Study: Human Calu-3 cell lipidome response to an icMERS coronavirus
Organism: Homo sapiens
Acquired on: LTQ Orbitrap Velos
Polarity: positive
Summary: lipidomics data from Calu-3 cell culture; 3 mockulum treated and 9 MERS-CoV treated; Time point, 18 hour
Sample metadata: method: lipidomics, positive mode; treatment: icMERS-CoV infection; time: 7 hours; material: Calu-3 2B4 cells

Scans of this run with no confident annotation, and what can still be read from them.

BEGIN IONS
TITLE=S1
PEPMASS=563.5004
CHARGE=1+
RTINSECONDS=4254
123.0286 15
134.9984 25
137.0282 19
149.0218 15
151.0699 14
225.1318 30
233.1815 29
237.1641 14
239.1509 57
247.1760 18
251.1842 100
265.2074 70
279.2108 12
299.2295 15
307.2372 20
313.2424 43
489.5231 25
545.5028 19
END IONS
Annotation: Composition C36H67O4+; not identified further. A better scan would help confirm this.

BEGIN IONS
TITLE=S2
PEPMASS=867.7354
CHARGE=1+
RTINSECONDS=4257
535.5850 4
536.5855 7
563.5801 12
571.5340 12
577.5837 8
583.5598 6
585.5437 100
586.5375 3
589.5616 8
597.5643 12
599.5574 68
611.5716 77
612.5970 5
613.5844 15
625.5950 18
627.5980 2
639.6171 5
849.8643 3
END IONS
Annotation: Likely formula C54H100O6 ([M+Na]+, ion C54H100NaO6+). A better scan would help confirm this.
Fragment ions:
611.5716: C40H76NaO2+
585.5437: C36H73O5+

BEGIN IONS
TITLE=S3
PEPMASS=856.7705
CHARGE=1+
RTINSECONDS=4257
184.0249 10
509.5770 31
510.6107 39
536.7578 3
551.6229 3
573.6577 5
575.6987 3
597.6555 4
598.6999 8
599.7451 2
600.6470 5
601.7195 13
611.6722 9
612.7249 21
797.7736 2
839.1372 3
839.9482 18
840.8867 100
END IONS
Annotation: Tentative composition C55H102NO5+. A better scan would help confirm this.
